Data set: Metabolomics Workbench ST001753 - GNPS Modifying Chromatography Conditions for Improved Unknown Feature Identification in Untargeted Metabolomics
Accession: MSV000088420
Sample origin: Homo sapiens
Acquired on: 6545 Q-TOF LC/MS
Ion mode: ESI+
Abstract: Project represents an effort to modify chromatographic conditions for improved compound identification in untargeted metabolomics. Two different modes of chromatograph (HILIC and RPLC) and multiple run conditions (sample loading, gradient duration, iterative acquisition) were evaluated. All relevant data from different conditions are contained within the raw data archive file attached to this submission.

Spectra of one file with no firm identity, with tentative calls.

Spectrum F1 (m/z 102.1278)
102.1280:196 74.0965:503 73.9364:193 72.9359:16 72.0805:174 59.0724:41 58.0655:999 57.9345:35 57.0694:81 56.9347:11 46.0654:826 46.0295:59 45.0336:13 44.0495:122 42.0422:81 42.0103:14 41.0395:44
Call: Likely Triethylamine, CCN(CC)CC (C6H15N, [M+H]+). Class: Organonitrogen compounds.
Structure candidates for C6H15N [M+H]+, most likely first: Triethylamine, CCN(CC)CC: 0.80; none of these: 0.20
Peak assignments: 102.1280 C6H16N+ precursor; 74.0965 C4H12N+ (C2H4 lost); 72.0805 C4H10N+ (C2H6 lost); 58.0655 C3H8N+ (C3H8 lost); 57.0694 C4H9+ (C2H7N lost); 46.0654 C2H8N+ (C4H8 lost); 44.0495 C2H6N+ (C4H10 lost); 41.0395 C3H5+ (C3H11N lost)

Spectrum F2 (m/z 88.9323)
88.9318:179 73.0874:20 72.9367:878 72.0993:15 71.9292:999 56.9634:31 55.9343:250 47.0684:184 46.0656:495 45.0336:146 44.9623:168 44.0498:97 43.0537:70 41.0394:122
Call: Likely iron adduct ion: FeHO2+.

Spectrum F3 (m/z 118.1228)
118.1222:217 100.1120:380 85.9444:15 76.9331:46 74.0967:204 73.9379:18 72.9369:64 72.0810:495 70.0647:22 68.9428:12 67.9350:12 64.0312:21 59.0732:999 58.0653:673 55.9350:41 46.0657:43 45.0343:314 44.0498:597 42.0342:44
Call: Likely N,N-Diethylethanolamine, CCN(CC)CCO (C6H15NO, [M+H]+). Class: Organonitrogen compounds.
Structure candidates for C6H15NO [M+H]+, most likely first: N,N-Diethylethanolamine, CCN(CC)CCO: 0.80; none of these: 0.20
Peak assignments: 118.1222 C6H16NO+ precursor; 100.1120 C6H14N+ (H2O lost); 74.0967 C4H12N+ (C2H4O lost); 72.0810 C4H10N+ (C2H6O lost); 58.0653 C3H8N+ (C3H8O lost); 46.0657 C2H8N+ (C4H8O lost); 45.0343 C2H5O+ (C4H11N lost); 44.0498 C2H6N+ (C4H10O lost); 42.0342 C2H4N+ (C4H12O lost)

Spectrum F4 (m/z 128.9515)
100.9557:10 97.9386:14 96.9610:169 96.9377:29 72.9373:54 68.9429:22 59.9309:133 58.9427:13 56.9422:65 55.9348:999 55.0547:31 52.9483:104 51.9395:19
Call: Reads as inorganic or metal-containing ion.

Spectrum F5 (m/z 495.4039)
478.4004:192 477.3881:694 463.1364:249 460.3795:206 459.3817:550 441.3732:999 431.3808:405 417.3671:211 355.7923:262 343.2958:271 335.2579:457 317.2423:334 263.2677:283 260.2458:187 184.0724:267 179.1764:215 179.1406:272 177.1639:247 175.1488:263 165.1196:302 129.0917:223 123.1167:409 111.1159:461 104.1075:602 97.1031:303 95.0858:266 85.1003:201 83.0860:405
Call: The ion is C30H55O5+.

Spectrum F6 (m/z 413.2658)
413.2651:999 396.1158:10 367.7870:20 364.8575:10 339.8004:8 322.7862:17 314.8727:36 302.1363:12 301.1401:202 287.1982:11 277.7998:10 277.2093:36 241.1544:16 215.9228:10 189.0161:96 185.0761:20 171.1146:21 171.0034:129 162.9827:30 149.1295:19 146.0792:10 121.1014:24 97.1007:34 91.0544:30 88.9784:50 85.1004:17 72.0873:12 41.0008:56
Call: [M+Na]+ of C24H38O4; a weak lead is Diisooctyl phthalate, CC(C)CCCCCOC(=O)c1ccccc1C(=O)OCCCCCC(C)C or something close to it. Class: Benzene and substituted derivatives.
Structure candidates for C24H38O4 [M+Na]+, most likely first: Dioctyl Phthalate, CCCCCCCCOC(=O)c1ccccc1C(=O)OCCCCCCCC: 0.18; Diisooctyl phthalate, CC(C)CCCCCOC(=O)c1ccccc1C(=O)OCCCCCC(C)C: 0.11; CCCCCCC(C)OC(=O)c1ccccc1C(=O)OC(C)CCCCCC: 0.10; 2-hexadecoxycarbonylbenzoic acid, CCCCCCCCCCCCCCCCOC(=O)c1ccccc1C(=O)O: 0.05; none of these: 0.56
Peak assignments: 413.2651 C24H38NaO4+ precursor; 301.1401 C16H22NaO4+ (C8H16 lost); 241.1544 C15H22NaO+ (C9H16O3 lost); 189.0161 C8H6NaO4+; 121.1014 C9H13+; 97.1007 C7H13+; 91.0544 C7H7+; 85.1004 C6H13+

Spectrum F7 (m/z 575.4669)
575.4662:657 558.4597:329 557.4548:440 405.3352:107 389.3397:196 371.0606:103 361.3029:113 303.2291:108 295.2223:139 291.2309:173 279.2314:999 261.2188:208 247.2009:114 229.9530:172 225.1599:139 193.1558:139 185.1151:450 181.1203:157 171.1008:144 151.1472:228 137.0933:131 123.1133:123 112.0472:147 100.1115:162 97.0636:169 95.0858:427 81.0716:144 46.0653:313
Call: Tentative composition C36H63O5+.
Peak assignments: 575.4662 C36H63O5+ precursor; 558.4597 C36H62O4+•; 557.4548 C36H61O4+ (H2O lost); 405.3352 C26H45O3+ (C10H18O2 lost); 389.3397 C26H45O2+ (C10H18O3 lost); 291.2309 C19H31O2+; 279.2314 C18H31O2+; 171.1008 C9H15O3+; 151.1472 C11H19+; 97.0636 C6H9O+; 95.0858 C7H11+

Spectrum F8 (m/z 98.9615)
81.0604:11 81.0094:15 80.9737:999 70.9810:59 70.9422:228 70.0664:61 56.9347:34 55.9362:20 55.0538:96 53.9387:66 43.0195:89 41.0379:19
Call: Reads as inorganic or metal-containing ion.

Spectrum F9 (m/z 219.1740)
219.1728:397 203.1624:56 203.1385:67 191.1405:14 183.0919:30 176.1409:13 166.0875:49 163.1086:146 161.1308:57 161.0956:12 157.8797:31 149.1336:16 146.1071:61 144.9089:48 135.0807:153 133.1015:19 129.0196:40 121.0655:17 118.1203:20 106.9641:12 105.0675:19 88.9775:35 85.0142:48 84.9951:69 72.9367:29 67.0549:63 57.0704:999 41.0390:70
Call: Tentative composition C15H23O+. This spectrum alone may not be enough to confirm it.
Structure candidates for C15H22O [M+H]+, most likely first: 3,5-Di-tert-butylbenzaldehyde, CC(C)(C)c1cc(C=O)cc(C(C)(C)C)c1: 0.11; none of these: 0.89
Peak assignments: 219.1728 C15H23O+ precursor; 135.0807 C9H11O+ (C6H12 lost); 67.0549 C5H7+ (C10H16O lost); 57.0704 C4H9+ (C11H14O lost); 41.0390 C3H5+ (C12H18O lost)

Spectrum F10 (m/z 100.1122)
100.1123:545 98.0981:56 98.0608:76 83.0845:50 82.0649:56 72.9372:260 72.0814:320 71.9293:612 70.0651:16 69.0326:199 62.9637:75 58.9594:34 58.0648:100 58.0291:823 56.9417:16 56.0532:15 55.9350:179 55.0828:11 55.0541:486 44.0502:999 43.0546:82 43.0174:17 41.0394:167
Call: Ion C6H14N+, likely [M+H]+ of C6H13N; structure open.

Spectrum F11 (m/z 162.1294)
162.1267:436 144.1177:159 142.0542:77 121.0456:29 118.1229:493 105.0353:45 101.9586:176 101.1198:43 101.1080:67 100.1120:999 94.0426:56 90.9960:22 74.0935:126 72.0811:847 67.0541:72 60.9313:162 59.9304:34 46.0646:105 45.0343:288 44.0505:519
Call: Mass differences fit H2O to 144.1177. By mass alone: 100.1120 C6H14N+, 67.0541 C5H7+, 46.0646 C2H8N+. No formula scored well. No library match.

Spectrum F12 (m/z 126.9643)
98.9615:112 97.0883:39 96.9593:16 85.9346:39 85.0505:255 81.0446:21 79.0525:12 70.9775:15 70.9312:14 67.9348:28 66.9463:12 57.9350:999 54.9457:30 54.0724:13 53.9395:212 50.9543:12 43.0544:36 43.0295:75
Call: Reads as inorganic or metal-containing ion.

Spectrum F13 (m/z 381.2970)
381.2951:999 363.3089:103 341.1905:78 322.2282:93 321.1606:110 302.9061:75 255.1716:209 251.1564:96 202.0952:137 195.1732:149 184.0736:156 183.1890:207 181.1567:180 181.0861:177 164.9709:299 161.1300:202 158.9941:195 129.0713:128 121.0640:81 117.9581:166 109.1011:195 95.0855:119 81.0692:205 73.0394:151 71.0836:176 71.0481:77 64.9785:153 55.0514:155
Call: By mass alone: 109.1011 C8H13+, 95.0855 C7H11+, 81.0692 C6H9+, 73.0394 C2H5N2O+. No formula scored well. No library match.

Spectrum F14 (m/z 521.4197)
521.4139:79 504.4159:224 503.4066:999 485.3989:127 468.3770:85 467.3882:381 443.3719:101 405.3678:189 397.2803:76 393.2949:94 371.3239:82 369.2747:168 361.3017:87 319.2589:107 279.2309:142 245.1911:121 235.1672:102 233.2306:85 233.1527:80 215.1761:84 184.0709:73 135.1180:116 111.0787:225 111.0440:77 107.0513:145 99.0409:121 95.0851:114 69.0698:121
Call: Tentative composition C32H57O5+.
Peak assignments: 521.4139 C32H57O5+ precursor; 504.4159 C32H56O4+•; 503.4066 C32H55O4+ (H2O lost); 485.3989 C32H53O3+ (2 H2O lost); 467.3882 C32H51O2+ (3 H2O lost); 443.3719 C26H51O5+ (C6H6 lost); 279.2309 C18H31O2+; 235.1672 C15H23O2+; 233.1527 C15H21O2+; 111.0440 C6H7O2+; 95.0851 C7H11+; 69.0698 C5H9+

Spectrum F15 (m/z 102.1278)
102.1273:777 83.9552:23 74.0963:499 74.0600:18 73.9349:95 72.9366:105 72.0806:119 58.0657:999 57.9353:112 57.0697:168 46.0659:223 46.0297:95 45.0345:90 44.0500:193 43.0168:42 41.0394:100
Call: Likely Triethylamine, CCN(CC)CC (C6H15N, [M+H]+). Class: Organonitrogen compounds.
Structure candidates for C6H15N [M+H]+, most likely first: Triethylamine, CCN(CC)CC: 0.80; none of these: 0.20
Peak assignments: 102.1273 C6H16N+ precursor; 74.0963 C4H12N+ (C2H4 lost); 72.0806 C4H10N+ (C2H6 lost); 58.0657 C3H8N+ (C3H8 lost); 57.0697 C4H9+ (C2H7N lost); 46.0659 C2H8N+ (C4H8 lost); 44.0500 C2H6N+ (C4H10 lost); 41.0394 C3H5+ (C3H11N lost)

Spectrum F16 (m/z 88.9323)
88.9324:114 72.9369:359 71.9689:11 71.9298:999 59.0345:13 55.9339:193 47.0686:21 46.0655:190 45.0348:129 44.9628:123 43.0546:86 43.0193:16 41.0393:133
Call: Likely iron adduct ion: FeHO2+.

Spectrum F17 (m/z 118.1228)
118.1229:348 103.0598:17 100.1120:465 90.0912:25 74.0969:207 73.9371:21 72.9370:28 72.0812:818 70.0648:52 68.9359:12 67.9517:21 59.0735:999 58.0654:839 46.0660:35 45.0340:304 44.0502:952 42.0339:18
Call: Likely N,N-Diethylethanolamine, CCN(CC)CCO (C6H15NO, [M+H]+). Class: Organonitrogen compounds.
Structure candidates for C6H15NO [M+H]+, most likely first: N,N-Diethylethanolamine, CCN(CC)CCO: 0.80; none of these: 0.20
Peak assignments: 118.1229 C6H16NO+ precursor; 100.1120 C6H14N+ (H2O lost); 74.0969 C4H12N+ (C2H4O lost); 72.0812 C4H10N+ (C2H6O lost); 70.0648 C4H8N+ (C2H8O lost); 58.0654 C3H8N+ (C3H8O lost); 45.0340 C2H5O+ (C4H11N lost); 44.0502 C2H6N+ (C4H10O lost)

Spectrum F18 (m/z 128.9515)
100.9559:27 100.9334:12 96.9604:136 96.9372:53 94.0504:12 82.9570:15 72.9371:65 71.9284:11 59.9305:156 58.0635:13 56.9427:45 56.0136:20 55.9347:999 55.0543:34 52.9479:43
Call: Reads as inorganic or metal-containing ion.

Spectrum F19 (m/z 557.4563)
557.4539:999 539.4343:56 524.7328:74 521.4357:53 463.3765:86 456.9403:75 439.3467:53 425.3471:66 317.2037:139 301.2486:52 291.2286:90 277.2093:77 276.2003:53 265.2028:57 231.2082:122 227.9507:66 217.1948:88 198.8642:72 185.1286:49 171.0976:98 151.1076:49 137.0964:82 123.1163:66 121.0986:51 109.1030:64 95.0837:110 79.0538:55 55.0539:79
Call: Tentative composition C36H61O4+.
